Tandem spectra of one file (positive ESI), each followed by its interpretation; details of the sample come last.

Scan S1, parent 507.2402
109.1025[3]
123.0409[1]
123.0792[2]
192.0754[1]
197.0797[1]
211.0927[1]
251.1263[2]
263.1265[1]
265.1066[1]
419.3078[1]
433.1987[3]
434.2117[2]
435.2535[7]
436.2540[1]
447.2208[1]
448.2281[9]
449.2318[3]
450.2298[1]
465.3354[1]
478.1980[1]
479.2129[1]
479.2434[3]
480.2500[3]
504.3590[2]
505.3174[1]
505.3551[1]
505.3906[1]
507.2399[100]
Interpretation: Precursor loses CO to 479.2434, C2H4O2 to 447.2208. Small ions: 109.1025 C8H13+. Ranked ion formulas (unconfirmed): C30H35O7+ 0.12. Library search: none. RT 7.8 min.

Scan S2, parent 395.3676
81.0711[23] C6H9+
95.0855[61] C7H11+
107.0864[52] C8H11+
109.1023[31] C8H13+
117.0706[22] C9H9+
121.1016[42] C9H13+
123.1175[32] C9H15+
131.0851[36] C10H11+
133.1014[48] C10H13+
135.1173[39] C10H15+
143.0861[23] C11H11+
145.1014[80] C11H13+
146.1050[21]
147.1179[62] C11H15+
149.1329[26] C11H17+
157.1015[27] C12H13+
159.1178[100] C12H15+
161.1316[32] C12H17+
173.1331[35] C13H17+
187.1491[26] C14H19+
199.1490[34] C15H19+
209.0795[33]
213.1638[25] C16H21+
223.0945[20]
237.1089[30]
393.1865[22]
393.2212[26]
395.3687[75] C29H47+ precursor
Interpretation: Tentative composition C29H47+. (p = 0.53). RT 9.1 min.
Candidates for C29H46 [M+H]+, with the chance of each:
- CCC(C=CC(C)C1CCC2C3CC=C4C=CCCC4(C)C3CCC12C)C(C)C: 0.08
- CC=C(CCC(C)C1CCC2C3CC=C4C=CCCC4(C)C3CCC12C)C(C)C: 0.07
- CCC(C=CC(C)C1CCC2C3C=CC45CC4CCC5(C)C3CCC12C)C(C)C: 0.07
- other: 0.78

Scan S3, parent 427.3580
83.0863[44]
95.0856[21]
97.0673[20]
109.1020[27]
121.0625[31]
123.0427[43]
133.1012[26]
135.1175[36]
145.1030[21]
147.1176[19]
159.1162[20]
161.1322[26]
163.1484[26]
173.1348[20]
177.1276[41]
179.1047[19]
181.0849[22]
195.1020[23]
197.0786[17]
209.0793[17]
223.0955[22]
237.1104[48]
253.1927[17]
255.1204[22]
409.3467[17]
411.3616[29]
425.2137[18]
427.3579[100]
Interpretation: The ion is C29H47O2+. RT 9.1 min.

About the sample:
Sample origin: Ceratotherium simum simum
Acquired on: maXis
Preparation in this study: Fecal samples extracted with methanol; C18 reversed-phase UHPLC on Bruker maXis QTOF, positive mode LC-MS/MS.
Extract: methanol
Method: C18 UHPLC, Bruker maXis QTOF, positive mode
Material: feces
Title: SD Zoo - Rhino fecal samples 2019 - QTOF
